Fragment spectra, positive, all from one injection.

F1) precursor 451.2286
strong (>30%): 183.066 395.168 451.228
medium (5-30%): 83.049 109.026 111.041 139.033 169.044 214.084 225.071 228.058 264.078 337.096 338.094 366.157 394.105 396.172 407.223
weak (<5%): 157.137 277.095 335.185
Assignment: Ion C22H36NaO8+, likely [M+Na]+ of C22H36O8; structure open. Another ion of the same compound would help confirm this. (p = 0.85). tR 109 s.
Fragment ions: 451.228 C22H36NaO8+ precursor | 395.168 C18H28NaO8+ (C4H8 lost) | 225.071 C9H14NaO5+ | 183.066 C9H11O4+ | 111.041 C4H8NaO2+ | 109.026 C4H6NaO2+ | 83.049 C5H7O+

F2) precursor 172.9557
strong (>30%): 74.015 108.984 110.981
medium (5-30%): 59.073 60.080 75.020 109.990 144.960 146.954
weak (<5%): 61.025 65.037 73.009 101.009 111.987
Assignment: Tentative composition C7H3Cl2O+. (p = 0.60). tR 111 s.
Candidates for C7H4Cl2O2 [M+H-H2O]+, with the chance of each: 2,6-dichlorobenzoic acid, O=C(O)c1c(Cl)cccc1Cl 0.45 | other 0.55
Fragment ions: 144.960 C6H3Cl2+ (CO lost)

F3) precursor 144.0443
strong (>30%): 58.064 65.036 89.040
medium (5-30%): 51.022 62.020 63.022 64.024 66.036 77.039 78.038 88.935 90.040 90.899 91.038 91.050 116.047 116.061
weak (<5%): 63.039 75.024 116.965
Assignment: Composition C9H6NO+; not identified further. This scan alone may not settle the call. Much of the strong signal is not assigned to this ion. tR 109 s.

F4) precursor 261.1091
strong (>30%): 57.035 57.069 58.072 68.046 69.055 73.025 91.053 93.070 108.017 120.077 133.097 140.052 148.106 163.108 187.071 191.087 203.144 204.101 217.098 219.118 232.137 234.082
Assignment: By mass alone: 148.106 C5H14N3O2+, 93.070 C7H9+, 57.069 C4H9+, 57.035 C3H5O+. tR 106 s.

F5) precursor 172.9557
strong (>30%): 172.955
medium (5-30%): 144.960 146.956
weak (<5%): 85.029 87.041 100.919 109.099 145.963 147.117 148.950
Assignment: Reads as inorganic or metal-containing ion. (p = 0.80). tR 111 s.

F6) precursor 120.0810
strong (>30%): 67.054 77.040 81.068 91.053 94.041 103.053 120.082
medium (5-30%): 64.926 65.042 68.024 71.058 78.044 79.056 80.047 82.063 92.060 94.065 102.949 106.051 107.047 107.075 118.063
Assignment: Tentative composition C8H10N+. (p = 0.83). tR 90 s.
Fragment ions: 120.082 C8H10N+ precursor | 103.053 C8H7+ (NH3 lost) | 94.065 C6H8N+ (C2H2 lost) | 91.053 C7H7+ (CH3N lost) | 82.063 C5H8N+ (C3H2 lost) | 81.068 C6H9+ (C2HN lost) | 79.056 C6H7+ (C2H3N lost) | 67.054 C5H7+ (C3H3N lost)

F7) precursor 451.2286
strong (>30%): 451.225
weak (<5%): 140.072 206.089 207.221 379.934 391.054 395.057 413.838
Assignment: Composition C22H36NaO8+; not identified further. Another ion of the same compound would help confirm this. tR 111 s.

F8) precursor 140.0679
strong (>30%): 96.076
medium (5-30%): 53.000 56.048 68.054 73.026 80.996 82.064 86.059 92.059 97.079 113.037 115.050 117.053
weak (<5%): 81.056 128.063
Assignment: Tentative composition C5H11NNaO2+. This scan alone may not settle the call. tR 95 s.

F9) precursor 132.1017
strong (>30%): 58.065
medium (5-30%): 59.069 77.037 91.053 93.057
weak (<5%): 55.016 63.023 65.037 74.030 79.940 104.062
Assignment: Composition C6H14NO2+; not identified further. This scan alone may not settle the call. (p = 0.98). tR 100 s.
Candidates, with the chance of each: Alanine betaine, CC(C(=O)[O-])[N+](C)(C)C as [M+H]+ 0.30 | (2-methoxy-2-oxoethyl)-trimethylazanium, COC(=O)C[N+](C)(C)C as [M]+ 0.06 | Beta-alanine betaine, C[N+](C)(C)CCC(=O)[O-] as [M+H]+ 0.04 | (3-hydroxy-2-oxopropyl)-trimethylazanium, C[N+](C)(C)CC(=O)CO as [M]+ 0.03 | other 0.57
Fragment ions: 65.037 C5H5+ (CH9NO2 lost) | 58.065 C3H8N+ (C3H6O2 lost)

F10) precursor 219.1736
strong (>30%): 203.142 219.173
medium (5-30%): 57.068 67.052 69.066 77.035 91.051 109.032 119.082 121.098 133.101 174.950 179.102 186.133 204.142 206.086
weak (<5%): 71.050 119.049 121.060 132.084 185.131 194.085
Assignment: Ion C15H23O+, likely [M+H]+ of C15H22O; structure open. (p = 0.75). tR 105 s.
Fragment ions: 219.173 C15H23O+ precursor | 203.142 C14H19O+ (CH4 lost) | 185.131 C14H17+ (CH6O lost) | 133.101 C10H13+ (C5H10O lost) | 119.049 C8H7O+ | 71.050 C4H7O+

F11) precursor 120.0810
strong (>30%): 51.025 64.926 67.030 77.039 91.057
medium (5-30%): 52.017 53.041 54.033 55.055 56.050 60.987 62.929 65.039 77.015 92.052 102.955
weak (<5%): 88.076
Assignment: Composition C8H10N+; not identified further. This scan alone may not settle the call. Much of the strong signal is not assigned to this ion. tR 90 s.

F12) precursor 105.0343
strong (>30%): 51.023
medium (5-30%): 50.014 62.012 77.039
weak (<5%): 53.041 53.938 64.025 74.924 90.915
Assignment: Tentative composition C7H5O+. (p = 0.85). tR 108 s.
Candidates for C7H4O [M+H]+, with the chance of each: bicyclo[4.1.0]hepta-1,3,5-trien-7-one, O=c1c2ccccc12 0.15 | C#CC=CC#CC=O (in silico) 0.06 | bicyclo[2.2.0]hexa-1(4),2,5-triene-2-carbaldehyde, O=Cc1cc2ccc1=2 0.03 | other 0.76
Fragment ions: 77.039 C6H5+ (CO lost) | 51.023 C4H3+ (C3H2O lost)

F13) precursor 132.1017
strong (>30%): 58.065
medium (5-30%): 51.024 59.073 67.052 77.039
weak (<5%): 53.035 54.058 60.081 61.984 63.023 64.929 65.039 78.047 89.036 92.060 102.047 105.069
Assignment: Composition C6H14NO2+; not identified further. This scan alone may not settle the call. (p = 0.98). tR 110 s.
Candidates, with the chance of each: Alanine betaine, CC(C(=O)[O-])[N+](C)(C)C as [M+H]+ 0.30 | (2-methoxy-2-oxoethyl)-trimethylazanium, COC(=O)C[N+](C)(C)C as [M]+ 0.06 | Beta-alanine betaine, C[N+](C)(C)CCC(=O)[O-] as [M+H]+ 0.04 | (3-hydroxy-2-oxopropyl)-trimethylazanium, C[N+](C)(C)CC(=O)CO as [M]+ 0.03 | other 0.57
Fragment ions: 65.039 C5H5+ (CH9NO2 lost) | 58.065 C3H8N+ (C3H6O2 lost) | 51.024 C4H3+ (C2H11NO2 lost)

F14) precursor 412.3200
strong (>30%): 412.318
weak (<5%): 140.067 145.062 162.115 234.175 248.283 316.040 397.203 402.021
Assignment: Composition C27H42NO2+; not identified further. This scan alone may not settle the call. tR 96 s.

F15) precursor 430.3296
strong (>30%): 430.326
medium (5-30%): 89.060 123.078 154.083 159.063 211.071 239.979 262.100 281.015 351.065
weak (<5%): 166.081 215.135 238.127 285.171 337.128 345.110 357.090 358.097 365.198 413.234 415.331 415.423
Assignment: Tentative composition C27H44NO3+. This scan alone may not settle the call. tR 93 s.

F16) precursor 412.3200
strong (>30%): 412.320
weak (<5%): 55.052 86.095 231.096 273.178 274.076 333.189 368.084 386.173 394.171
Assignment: Composition C27H42NO2+; not identified further. This scan alone may not settle the call. tR 100 s.

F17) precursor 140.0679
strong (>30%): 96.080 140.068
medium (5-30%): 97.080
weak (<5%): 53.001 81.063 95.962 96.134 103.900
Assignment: Tentative composition C5H11NNaO2+. This scan alone may not settle the call. tR 93 s.

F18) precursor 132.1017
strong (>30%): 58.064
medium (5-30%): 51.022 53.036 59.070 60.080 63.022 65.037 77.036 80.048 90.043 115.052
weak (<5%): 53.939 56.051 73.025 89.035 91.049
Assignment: Ion C6H14NO2+, likely [M+H]+ of C6H13NO2; structure open. (p = 0.71). tR 97 s.
Candidates, with the chance of each: Alanine betaine, CC(C(=O)[O-])[N+](C)(C)C as [M+H]+ 0.28 | (2-methoxy-2-oxoethyl)-trimethylazanium, COC(=O)C[N+](C)(C)C as [M]+ 0.07 | Beta-alanine betaine, C[N+](C)(C)CCC(=O)[O-] as [M+H]+ 0.04 | (3-hydroxy-2-oxopropyl)-trimethylazanium, C[N+](C)(C)CC(=O)CO as [M]+ 0.04 | other 0.57
Fragment ions: 80.048 C5H6N+ (CH8O2 lost) | 65.037 C5H5+ (CH9NO2 lost) | 63.022 C5H3+ (CH11NO2 lost) | 60.080 C3H10N+ (C3H4O2 lost) | 58.064 C3H8N+ (C3H6O2 lost) | 56.051 C3H6N+ (C3H8O2 lost) | 51.022 C4H3+ (C2H11NO2 lost)

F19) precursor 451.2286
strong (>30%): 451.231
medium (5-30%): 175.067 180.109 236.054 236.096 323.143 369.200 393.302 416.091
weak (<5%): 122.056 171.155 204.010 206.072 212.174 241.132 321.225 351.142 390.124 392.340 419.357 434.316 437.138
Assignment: Composition C22H36NaO8+; not identified further. Another ion of the same compound would help confirm this. tR 111 s.

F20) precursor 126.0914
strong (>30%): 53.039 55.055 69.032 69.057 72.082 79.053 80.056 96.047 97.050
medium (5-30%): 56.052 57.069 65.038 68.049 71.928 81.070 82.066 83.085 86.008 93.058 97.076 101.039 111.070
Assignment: Ion C7H12NO+, likely [M+H]+ of C7H11NO; structure open. (p = 0.90). tR 104 s.
Candidates for C7H11NO [M+H]+, with the chance of each: cyclohexyl isocyanate, O=C=NC1CCCCC1 0.36 | 2-Methyl-4-propyloxazole, CCCc1coc(C)n1 0.09 | other 0.55
Fragment ions: 83.085 C6H11+ (HNCO lost) | 82.066 C5H8N+ (C2H4O lost) | 81.070 C6H9+ (CH3NO lost) | 79.053 C6H7+ (CH5NO lost) | 72.082 C4H10N+ (C3H2O lost) | 69.032 C4H5O+ (C3H7N lost) | 68.049 C4H6N+ (C3H6O lost) | 65.038 C5H5+ (C2H7NO lost) | 57.069 C4H9+ (C3H3NO lost) | 55.055 C4H7+ (C3H5NO lost) | 53.039 C4H5+ (C3H7NO lost)

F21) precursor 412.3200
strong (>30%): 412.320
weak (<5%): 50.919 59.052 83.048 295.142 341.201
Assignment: Tentative composition C27H42NO2+. tR 100 s.

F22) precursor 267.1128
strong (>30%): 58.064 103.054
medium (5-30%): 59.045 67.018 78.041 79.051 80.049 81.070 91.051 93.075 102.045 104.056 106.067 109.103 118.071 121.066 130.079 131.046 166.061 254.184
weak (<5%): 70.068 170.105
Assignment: By mass alone: 103.054 C8H7+, 81.070 C6H9+, 58.064 C3H8N+. tR 104 s.

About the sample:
Organism: Antarctic bacteria
Instrument: Agilent QTOF
Data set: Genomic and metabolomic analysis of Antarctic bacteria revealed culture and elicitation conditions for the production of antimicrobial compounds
Keywords: Metabolome, Antarctic, Bacteria
